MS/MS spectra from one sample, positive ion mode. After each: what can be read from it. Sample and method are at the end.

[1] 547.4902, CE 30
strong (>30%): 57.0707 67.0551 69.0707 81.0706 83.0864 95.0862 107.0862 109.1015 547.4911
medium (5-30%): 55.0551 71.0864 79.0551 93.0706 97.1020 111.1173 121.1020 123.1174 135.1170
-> Formula candidates: C36H67OS+, score 0.42. Low-mass fragments fit 95.0862 C7H11+, 81.0706 C6H9+, 67.0551 C5H7+. RT 10.5 min.

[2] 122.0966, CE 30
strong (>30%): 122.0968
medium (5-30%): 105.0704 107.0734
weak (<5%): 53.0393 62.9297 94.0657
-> C8H12N+; most likely C8H11N as [M+H]+. No structure assigned. RT 10.6 min.
Candidates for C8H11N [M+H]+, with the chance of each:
  0.27 Phenethylamine, NCCc1ccccc1
  0.07 3,5-Xylidine, Cc1cc(C)cc(N)c1
  0.05 2,5-Xylidine, Cc1ccc(C)c(N)c1
  0.61 not listed

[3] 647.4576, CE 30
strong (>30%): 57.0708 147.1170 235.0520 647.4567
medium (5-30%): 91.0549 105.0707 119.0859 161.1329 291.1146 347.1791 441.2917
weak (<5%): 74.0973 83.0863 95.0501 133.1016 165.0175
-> Tentatively Irgafos 168, CC(C)(C)c1ccc(OP(Oc2ccc(C(C)(C)C)cc2C(C)(C)C)Oc2ccc(C(C)(C)C)cc2C(C)(C)C)c(C(C)(C)C)c1 or a related isomer (C42H63O3P, [M+H]+). Likely class: Benzene and substituted derivatives. RT 10.5 min.
Candidates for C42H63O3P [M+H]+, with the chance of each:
  0.30 Irgafos 168, CC(C)(C)c1ccc(OP(Oc2ccc(C(C)(C)C)cc2C(C)(C)C)Oc2ccc(C(C)(C)C)cc2C(C)(C)C)c(C(C)(C)C)c1
  0.70 not listed

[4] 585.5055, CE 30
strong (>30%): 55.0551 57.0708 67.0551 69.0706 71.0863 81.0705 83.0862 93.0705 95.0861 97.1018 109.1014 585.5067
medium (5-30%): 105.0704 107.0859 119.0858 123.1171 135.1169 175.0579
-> Low-mass fragments fit 95.0861 C7H11+, 81.0705 C6H9+, 69.0706 C5H9+. RT 10.5 min.

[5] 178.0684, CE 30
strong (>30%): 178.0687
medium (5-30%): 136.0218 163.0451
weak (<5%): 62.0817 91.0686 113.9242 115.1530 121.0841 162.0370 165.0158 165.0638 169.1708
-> Composition C10H12NS+; not identified further. This scan alone may not settle the call. RT 10.5 min.

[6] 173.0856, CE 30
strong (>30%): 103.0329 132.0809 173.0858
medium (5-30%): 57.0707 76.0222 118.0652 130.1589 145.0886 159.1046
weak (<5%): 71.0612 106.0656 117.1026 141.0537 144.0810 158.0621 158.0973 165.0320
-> Tentative composition C6H13N4S+. RT 10.5 min.

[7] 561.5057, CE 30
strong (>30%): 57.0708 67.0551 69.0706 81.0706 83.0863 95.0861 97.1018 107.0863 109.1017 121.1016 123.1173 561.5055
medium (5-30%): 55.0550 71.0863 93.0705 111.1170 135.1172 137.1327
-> Formula candidates: C37H69OS+, score 0.83. Low-mass fragments fit 95.0861 C7H11+, 81.0706 C6H9+, 69.0706 C5H9+. RT 10.5 min.

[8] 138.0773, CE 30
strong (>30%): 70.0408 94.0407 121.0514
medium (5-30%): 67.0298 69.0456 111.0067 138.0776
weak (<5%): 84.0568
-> C5H8N5+; most likely C5H7N5 as [M+H]+. No structure assigned. The spectrum may be mixed. RT 10.5 min.

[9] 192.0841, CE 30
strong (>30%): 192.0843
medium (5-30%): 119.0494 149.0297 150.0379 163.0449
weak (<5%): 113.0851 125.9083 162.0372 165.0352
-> Tentative composition C11H14NS+. The call may need more than this one scan. RT 10.6 min.

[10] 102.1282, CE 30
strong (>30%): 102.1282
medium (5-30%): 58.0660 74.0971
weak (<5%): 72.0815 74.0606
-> Likely Triethylamine, CCN(CC)CC (C6H15N, [M+H]+). Likely class: Organonitrogen compounds. RT 10.5 min.
Candidates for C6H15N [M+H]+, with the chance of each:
  0.77 Triethylamine, CCN(CC)CC
  0.23 not listed

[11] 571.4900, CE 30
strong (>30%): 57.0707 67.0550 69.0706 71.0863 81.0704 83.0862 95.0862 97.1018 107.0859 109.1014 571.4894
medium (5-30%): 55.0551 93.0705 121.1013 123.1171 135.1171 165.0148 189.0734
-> Low-mass fragments fit 109.1014 C8H13+, 95.0862 C7H11+, 81.0704 C6H9+. RT 10.5 min.

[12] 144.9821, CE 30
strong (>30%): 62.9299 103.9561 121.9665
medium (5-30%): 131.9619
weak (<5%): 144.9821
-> Reads as inorganic or metal-containing ion. RT 10.4 min.

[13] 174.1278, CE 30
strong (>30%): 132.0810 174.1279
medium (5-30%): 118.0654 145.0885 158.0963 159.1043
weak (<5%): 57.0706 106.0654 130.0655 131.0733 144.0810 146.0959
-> Likely 2,2,4-Trimethyl-1,2-dihydroquinoline, CC1=CC(C)(C)Nc2ccccc21 (C12H15N, [M+H]+). Likely class: Quinolines and derivatives. RT 10.5 min.
Candidates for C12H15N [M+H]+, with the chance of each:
  0.88 2,2,4-Trimethyl-1,2-dihydroquinoline, CC1=CC(C)(C)Nc2ccccc21
  0.12 not listed

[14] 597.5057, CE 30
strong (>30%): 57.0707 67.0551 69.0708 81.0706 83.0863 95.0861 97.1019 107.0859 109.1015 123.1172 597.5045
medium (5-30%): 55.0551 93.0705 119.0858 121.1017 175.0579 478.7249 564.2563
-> Low-mass fragments fit 95.0861 C7H11+, 81.0706 C6H9+, 69.0708 C5H9+. RT 10.5 min.

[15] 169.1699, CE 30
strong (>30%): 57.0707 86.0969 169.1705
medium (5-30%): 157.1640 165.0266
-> C10H21N2+; most likely C10H20N2 as [M+H]+. No structure assigned. RT 10.5 min.
Candidates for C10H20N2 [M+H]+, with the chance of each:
  0.26 4-Piperidinopiperidine, C1CCN(C2CCNCC2)CC1
  0.74 not listed

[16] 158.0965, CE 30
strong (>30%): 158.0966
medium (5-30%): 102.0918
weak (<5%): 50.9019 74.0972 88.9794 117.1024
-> Tentative composition C11H12N+. This scan alone may not settle the call. RT 10.5 min.

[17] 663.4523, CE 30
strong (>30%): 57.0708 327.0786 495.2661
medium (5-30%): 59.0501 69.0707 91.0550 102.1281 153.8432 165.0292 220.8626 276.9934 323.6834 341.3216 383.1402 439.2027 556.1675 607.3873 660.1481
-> Tentative composition C42H64O4P+. Likely class: Organic phosphoric acids and derivatives. RT 10.5 min.

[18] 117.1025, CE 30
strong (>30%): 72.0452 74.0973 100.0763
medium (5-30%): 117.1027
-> Likely 1,1-diethylurea, CCN(CC)C(N)=O (C5H12N2O, [M+H]+). Likely class: Organic carbonic acids and derivatives. RT 10.5 min.
Candidates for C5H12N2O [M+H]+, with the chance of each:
  0.75 1,1-diethylurea, CCN(CC)C(N)=O
  0.25 not listed

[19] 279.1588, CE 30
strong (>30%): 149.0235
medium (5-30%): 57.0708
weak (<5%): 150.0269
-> Tentatively Dibutyl phthalate, CCCCOC(=O)c1ccccc1C(=O)OCCCC or a related isomer (C16H22O4, [M+H]+). Likely class: Benzene and substituted derivatives. RT 10.5 min.
Candidates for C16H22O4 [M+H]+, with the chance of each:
  0.68 Dibutyl phthalate, CCCCOC(=O)c1ccccc1C(=O)OCCCC
  0.09 Diisobutyl phthalate, CC(C)COC(=O)c1ccccc1C(=O)OCC(C)C
  0.23 not listed

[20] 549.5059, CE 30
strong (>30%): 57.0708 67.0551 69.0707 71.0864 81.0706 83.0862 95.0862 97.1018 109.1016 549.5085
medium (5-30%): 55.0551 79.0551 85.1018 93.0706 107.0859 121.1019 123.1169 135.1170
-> Formula candidates: C36H69OS+, score 0.42. Low-mass fragments fit 95.0862 C7H11+, 81.0706 C6H9+, 69.0707 C5H9+. RT 10.5 min.

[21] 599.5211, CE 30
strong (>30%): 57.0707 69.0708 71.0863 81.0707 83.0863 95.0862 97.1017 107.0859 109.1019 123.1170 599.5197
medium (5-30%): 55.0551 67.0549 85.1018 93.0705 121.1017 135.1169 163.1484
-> Formula candidates: C43H67O+, score 0.09. Low-mass fragments fit 95.0862 C7H11+, 81.0707 C6H9+, 69.0708 C5H9+. RT 10.5 min.

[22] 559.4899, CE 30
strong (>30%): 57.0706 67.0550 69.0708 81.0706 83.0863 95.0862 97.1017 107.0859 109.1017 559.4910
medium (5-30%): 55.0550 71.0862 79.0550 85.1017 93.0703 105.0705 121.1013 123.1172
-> Low-mass fragments fit 109.1017 C8H13+, 95.0862 C7H11+, 81.0706 C6H9+. RT 10.5 min.

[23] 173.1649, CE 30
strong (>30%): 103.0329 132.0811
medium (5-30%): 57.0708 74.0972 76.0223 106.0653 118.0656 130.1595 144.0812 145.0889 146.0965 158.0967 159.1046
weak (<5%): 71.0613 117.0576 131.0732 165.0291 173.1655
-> Tentative composition C9H21N2O+. The call may need more than this one scan. Some main peaks are unassigned, so the spectrum may be mixed. The spectrum may be mixed. RT 10.5 min.

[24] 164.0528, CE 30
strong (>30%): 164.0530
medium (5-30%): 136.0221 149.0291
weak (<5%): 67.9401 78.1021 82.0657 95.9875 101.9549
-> C9H10NS+; most likely C9H9NS as [M+H]+. No structure assigned. This scan alone may not settle the call. RT 10.5 min.
Candidates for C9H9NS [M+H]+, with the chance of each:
  0.38 2-ethyl-1,3-benzothiazole, CCc1nc2ccccc2s1
  0.62 not listed

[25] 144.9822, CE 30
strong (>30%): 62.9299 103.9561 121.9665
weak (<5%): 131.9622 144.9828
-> Reads as inorganic or metal-containing ion. RT 10.6 min.

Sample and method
Source: Homo sapiens
Instrument: Thermo Q Exactive Orbitrap
Time: 24 h
Strain: 5637 bladder cancer cell line
Method: positive mode, reversed phase
Material: cultured cells
This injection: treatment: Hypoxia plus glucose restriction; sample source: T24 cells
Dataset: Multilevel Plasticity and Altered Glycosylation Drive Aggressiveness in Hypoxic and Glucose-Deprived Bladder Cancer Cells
